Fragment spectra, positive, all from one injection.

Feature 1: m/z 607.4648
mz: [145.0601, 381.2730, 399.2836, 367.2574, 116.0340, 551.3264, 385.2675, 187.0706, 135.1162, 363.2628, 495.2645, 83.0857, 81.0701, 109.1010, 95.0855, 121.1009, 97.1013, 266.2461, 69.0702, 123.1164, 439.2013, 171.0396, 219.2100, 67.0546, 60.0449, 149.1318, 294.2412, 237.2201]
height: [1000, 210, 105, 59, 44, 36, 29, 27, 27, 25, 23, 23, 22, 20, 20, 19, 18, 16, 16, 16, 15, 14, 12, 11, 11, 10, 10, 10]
assignment: ["C5H9N2O3+", "C21H37N2O4+", "C21H39N2O5+", "C20H35N2O4+", "C4H6NO3+", null, null, null, null, null, null, null, null, null, null, null, null, null, null, null, null, null, null, null, null, null, null, null]
Annotation: Ion formula probably C35H63N2O6+. Another ion of the same compound would help confirm this. Confidence 0.88. Retention 26.0 min.

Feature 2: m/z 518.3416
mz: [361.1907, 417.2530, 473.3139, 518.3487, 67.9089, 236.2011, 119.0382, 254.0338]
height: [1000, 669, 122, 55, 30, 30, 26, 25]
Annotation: The ion is C25H48N3O8+. Another ion of the same compound would help confirm this. Some main peaks are unassigned, so the spectrum may be mixed. Retention 26.5 min.

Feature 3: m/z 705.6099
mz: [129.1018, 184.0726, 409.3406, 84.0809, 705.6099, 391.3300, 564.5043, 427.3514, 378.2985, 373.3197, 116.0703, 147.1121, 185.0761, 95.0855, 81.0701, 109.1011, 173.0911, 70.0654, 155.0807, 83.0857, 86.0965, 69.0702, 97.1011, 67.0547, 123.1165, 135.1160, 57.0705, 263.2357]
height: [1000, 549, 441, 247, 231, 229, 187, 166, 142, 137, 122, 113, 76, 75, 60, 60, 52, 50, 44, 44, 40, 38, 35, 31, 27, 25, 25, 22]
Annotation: Small ions: 173.0911 C7H13N2O3+, 147.1121 C6H15N2O2+, 129.1018 C6H13N2O+, 116.0703 C5H10NO2+, 109.1011 C8H13+, 95.0855 C7H11+, 84.0809 C5H10N+, 81.0701 C6H9+, 70.0654 C4H8N+. Retention 27.0 min.

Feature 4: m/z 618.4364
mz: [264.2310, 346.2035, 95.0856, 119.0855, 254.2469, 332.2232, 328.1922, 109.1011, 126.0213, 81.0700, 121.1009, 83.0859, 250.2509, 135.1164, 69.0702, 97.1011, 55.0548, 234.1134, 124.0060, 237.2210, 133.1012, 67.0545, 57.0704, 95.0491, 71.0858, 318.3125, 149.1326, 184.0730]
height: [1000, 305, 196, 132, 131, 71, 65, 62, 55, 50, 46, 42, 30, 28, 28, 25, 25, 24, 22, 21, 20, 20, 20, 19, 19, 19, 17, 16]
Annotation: Small ions: 119.0855 C9H11+, 109.1011 C8H13+, 95.0856 C7H11+, 81.0700 C6H9+. Retention 26.3 min.

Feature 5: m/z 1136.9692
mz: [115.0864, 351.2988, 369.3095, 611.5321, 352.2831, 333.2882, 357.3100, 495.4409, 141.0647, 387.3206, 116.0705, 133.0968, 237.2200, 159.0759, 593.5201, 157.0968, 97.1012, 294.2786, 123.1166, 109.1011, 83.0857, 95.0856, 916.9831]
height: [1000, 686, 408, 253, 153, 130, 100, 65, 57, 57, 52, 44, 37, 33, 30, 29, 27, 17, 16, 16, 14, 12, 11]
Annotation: Small ions: 116.0705 C5H10NO2+, 115.0864 C5H11N2O+. Retention 26.1 min.

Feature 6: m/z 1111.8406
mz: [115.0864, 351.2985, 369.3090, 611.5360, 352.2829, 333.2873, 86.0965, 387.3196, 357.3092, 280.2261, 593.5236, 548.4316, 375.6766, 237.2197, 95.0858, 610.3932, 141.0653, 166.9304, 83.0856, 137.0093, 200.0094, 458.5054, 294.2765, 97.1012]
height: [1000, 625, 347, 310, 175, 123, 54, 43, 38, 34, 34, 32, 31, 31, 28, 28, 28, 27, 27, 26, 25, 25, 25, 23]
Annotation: Small ions: 115.0864 C5H11N2O+, 86.0965 C5H12N+. Retention 26.3 min.

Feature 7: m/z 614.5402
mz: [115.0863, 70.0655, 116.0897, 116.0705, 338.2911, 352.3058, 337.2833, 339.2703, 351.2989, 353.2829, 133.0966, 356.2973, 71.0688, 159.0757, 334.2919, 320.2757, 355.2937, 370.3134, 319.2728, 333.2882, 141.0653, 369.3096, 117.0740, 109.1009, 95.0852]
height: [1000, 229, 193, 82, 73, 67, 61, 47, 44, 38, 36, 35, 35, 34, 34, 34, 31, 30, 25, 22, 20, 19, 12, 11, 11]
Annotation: Small ions: 116.0705 C5H10NO2+, 115.0863 C5H11N2O+, 70.0655 C4H8N+. Retention 26.7 min.

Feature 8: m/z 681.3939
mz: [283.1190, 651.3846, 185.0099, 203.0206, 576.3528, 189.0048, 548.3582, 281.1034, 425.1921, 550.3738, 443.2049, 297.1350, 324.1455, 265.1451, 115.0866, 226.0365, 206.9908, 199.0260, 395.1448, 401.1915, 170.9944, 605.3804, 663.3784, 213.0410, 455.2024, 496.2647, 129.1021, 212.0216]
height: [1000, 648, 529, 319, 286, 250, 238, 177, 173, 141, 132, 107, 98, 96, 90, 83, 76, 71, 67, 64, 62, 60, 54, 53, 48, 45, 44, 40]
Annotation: Neutral losses: CH2O to 651.3846. Small ions: 115.0866 C5H11N2O+. Retention 26.3 min.

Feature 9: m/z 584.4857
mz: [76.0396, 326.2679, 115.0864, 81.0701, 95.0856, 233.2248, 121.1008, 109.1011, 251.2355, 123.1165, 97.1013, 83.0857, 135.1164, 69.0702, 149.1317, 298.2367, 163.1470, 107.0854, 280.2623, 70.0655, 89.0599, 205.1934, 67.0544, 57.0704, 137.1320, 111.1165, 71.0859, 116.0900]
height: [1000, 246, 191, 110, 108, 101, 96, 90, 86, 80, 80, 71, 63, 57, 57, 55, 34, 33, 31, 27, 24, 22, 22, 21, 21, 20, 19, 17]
assignment: ["C2H6NO2+", "C19H36NO3+", null, "C6H9+", "C7H11+", null, "C9H13+", "C8H13+", "C17H31O+", "C9H15+", "C7H13+", "C6H11+", "C10H15+", "C5H9+", "C11H17+", "C17H32NO3+", null, null, null, null, null, null, null, null, null, null, null, null]
Annotation: Likely formula C34H65NO6 ([M+H]+, ion C34H66NO6+). Class: Carboxylic acids and derivatives. Confidence 0.76. Retention 25.8 min.
Structure candidates for C34H65NO6 [M+H]+, most likely first: CC(C)CCCCCCCCCCCC(CC(=O)NCC(=O)O)OC(=O)CC(O)CCCCCCCCCC(C)C (in silico) (0.12); none of these (0.88)

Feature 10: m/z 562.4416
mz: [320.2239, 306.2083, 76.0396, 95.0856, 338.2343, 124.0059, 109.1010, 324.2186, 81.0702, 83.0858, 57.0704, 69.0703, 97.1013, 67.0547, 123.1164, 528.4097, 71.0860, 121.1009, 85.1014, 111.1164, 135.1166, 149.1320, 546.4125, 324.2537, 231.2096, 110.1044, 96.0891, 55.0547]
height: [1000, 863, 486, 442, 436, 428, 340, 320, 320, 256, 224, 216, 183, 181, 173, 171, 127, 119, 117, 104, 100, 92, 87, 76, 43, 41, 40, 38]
assignment: [null, null, "C2H6NO2+", "C7H11+", null, null, "C8H13+", null, "C6H9+", "C6H11+", "C4H9+", "C5H9+", "C7H13+", "C5H7+", "C9H15+", null, "C5H11+", "C9H13+", "C6H13+", "C8H15+", "C10H15+", "C11H17+", "C31H57NNaO5+", "C19H34NO3+", "C17H27+", null, null, null]
Annotation: Ion formula probably C32H61NNaO5+. Class: Carboxylic acids and derivatives. Another ion of the same compound would help confirm this. Confidence 0.88. Retention 26.4 min.

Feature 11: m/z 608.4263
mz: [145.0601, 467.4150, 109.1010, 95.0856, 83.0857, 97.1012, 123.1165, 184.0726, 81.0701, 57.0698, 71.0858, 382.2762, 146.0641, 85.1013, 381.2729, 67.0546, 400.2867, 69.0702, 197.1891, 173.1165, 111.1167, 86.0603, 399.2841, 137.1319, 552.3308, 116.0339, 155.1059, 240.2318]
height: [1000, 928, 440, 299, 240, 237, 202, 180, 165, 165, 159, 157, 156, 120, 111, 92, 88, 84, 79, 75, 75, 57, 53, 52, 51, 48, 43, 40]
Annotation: The ion is C31H63NO8P+. Retention 26.5 min.

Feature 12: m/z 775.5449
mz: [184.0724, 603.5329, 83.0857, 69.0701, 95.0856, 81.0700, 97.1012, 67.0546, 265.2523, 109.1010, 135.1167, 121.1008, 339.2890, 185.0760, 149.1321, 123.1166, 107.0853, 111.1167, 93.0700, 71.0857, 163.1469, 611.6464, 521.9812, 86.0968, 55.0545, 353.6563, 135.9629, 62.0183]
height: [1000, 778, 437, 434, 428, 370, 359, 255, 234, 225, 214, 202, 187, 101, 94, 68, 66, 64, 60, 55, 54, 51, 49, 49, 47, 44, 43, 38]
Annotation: Small ions: 149.1321 C11H17+, 135.1167 C10H15+, 123.1166 C9H15+, 121.1008 C9H13+, 111.1167 C8H15+, 109.1010 C8H13+, 107.0853 C8H11+, 97.1012 C7H13+, 95.0856 C7H11+, 93.0700 C7H9+, 83.0857 C6H11+, 81.0700 C6H9+, 71.0857 C5H11+, 69.0701 C5H9+, 67.0546 C5H7+. Retention 26.4 min.

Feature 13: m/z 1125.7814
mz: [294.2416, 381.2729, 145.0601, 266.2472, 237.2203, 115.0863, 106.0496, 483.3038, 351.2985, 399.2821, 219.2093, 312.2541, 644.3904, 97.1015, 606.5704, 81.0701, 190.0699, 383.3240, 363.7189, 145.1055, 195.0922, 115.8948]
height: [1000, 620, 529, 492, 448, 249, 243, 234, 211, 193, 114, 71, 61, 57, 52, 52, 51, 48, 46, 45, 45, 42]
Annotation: Small ions: 145.0601 C5H9N2O3+, 115.0863 C5H11N2O+, 106.0496 C3H8NO3+, 97.1015 C7H13+, 81.0701 C6H9+. Retention 26.1 min.

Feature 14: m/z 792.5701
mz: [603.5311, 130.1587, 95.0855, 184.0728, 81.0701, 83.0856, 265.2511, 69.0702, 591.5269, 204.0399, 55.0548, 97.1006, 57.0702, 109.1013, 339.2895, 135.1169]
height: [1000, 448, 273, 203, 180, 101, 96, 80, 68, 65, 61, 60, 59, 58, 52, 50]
assignment: [null, null, "C7H11+", "C5H15NO4P+", "C6H9+", "C6H11+", "C18H33O+", "C5H9+", null, null, "C4H7+", "C7H13+", "C4H9+", "C8H13+", "C21H39O3+", "C10H15+"]
Annotation: The ion is C42H83NO10P+. Class: Glycerophospholipids. Confidence 0.98. Retention 26.9 min.

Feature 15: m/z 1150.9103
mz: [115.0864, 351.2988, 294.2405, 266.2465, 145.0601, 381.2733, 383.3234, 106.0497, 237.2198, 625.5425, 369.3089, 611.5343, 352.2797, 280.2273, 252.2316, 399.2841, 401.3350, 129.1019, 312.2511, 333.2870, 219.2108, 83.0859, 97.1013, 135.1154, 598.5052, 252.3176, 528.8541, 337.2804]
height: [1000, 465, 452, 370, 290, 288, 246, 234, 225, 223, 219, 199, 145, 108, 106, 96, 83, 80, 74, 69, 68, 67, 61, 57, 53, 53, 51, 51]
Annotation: Small ions: 145.0601 C5H9N2O3+, 129.1019 C6H13N2O+, 115.0864 C5H11N2O+, 106.0497 C3H8NO3+, 97.1013 C7H13+, 83.0859 C6H11+. Retention 26.0 min.

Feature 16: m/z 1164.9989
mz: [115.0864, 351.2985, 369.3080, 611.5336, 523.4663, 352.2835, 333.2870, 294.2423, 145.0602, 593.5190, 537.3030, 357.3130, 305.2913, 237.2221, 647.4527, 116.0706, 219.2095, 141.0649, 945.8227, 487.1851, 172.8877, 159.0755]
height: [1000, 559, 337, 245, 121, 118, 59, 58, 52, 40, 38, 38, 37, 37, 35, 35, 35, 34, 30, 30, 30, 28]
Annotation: Small ions: 145.0602 C5H9N2O3+, 115.0864 C5H11N2O+. Retention 26.2 min.

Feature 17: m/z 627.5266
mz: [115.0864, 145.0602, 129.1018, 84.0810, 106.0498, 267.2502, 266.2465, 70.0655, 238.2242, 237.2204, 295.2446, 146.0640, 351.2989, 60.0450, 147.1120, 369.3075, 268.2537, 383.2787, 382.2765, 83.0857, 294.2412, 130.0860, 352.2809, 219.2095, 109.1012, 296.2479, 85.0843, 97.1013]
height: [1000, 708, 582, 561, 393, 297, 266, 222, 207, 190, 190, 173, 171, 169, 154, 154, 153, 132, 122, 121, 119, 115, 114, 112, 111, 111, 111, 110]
assignment: ["C5H11N2O+", "C5H9N2O3+", "C6H13N2O+", "C5H10N+", "C3H8NO3+", null, "C17H32NO+", "C4H8N+", null, "C16H29O+", null, null, "C21H39N2O2+", "C2H6NO+", "C6H15N2O2+", null, null, "C22H39O5+", null, "C6H11+", "C18H32NO2+", "C6H12NO2+", null, "C16H27+", "C8H13+", null, null, "C7H13+"]
Annotation: Likely formula C36H70N2O6 ([M+H]+, ion C36H71N2O6+). Confidence 0.78. Retention 26.6 min.

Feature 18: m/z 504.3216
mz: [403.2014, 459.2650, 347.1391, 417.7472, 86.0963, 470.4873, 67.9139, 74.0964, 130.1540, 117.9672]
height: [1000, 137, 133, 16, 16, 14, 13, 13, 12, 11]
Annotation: Formula candidates: C29H47NO4P+ (score 0.65, explains 78%). Top candidate: [M+H]+ of C29H46NO4P. If C29H47NO4P+: fragments: 459.2650 C27H40O4P+, 403.2014 C23H32O4P+, 347.1391 C19H24O4P+. Neutral losses: C2H7N to 459.2650. Retention 27.0 min.

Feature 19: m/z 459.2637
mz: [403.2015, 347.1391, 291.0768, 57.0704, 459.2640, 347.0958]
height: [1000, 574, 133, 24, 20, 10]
assignment: ["C23H32O4P+", "C19H24O4P+", "C15H16O4P+", null, "C27H40O4P+ (precursor)", null]
Annotation: Ion formula probably C27H40O4P+. Confidence 0.54. Retention 27.0 min.

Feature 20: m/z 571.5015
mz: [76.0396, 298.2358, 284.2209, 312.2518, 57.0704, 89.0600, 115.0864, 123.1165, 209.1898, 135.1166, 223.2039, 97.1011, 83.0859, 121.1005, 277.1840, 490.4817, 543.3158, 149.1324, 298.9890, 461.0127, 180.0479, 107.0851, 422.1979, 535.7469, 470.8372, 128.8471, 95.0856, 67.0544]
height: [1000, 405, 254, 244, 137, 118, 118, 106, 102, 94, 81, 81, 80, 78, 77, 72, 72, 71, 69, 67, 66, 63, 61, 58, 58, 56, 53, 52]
assignment: ["C2H6NO2+", null, "C16H30NO3+", "C18H34NO3+", "C4H9+", null, "C5H11N2O+", "C9H15+", "C14H25O+", "C10H15+", null, "C7H13+", "C6H11+", "C9H13+", null, null, null, "C11H17+", null, null, null, "C8H11+", null, null, null, null, "C7H11+", "C5H7+"]
Annotation: Likely formula C33H63NO5 ([M+NH4]+, ion C33H67N2O5+). Class: Carboxylic acids and derivatives. Confidence 0.96. Retention 26.3 min.
Structure candidates for C33H63NO5 [M+NH4]+, most likely first: 2-(8-heptadecanoyloxytetradecanoylamino)acetic acid, CCCCCCCCCCCCCCCCC(=O)OC(CCCCCC)CCCCCCC(=O)NCC(=O)O (0.05); Topostin B-553, CCCCCCCCCCCCCC(CC(=O)NCC(=O)O)OC(=O)CCCCCCCCCCCC(C)C (0.05); none of these (0.90)

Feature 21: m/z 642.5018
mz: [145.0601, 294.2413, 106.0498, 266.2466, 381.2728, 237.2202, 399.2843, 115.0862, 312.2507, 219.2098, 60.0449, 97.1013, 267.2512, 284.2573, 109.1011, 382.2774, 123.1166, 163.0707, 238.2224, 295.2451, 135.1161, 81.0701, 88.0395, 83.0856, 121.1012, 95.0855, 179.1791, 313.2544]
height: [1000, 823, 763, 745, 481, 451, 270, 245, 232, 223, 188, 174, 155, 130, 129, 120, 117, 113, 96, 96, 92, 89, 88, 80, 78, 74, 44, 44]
assignment: ["C5H9N2O3+", "C18H32NO2+", "C3H8NO3+", "C17H32NO+", "C21H37N2O4+", "C16H29O+", "C21H39N2O5+", "C5H11N2O+", null, "C16H27+", "C2H6NO+", "C7H13+", null, "C17H34NO2+", "C8H13+", null, "C9H15+", "C5H11N2O4+", null, null, "C10H15+", "C6H9+", "C3H6NO2+", "C6H11+", "C9H13+", "C7H11+", "C13H23+", null]
Annotation: Likely formula C35H64N2O7 ([M+NH4]+, ion C35H68N3O7+). Class: Carboxylic acids and derivatives. Confidence 0.95. Retention 26.4 min.
Structure candidates for C35H64N2O7 [M+NH4]+, most likely first: CCCCC=CCCCCCCCC(=O)OC(CCCCCCCC)CCCCCCC(=O)NCC(=O)NC(CO)C(=O)O (0.20); none of these (0.80)

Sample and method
Organism or sample type: Maribacter dokdonensis
Instrument: Q Exactive Plus
Preparation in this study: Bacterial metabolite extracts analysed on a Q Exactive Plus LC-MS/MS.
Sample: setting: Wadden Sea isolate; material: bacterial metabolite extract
Project: microbeMASST submission MPI Bremen
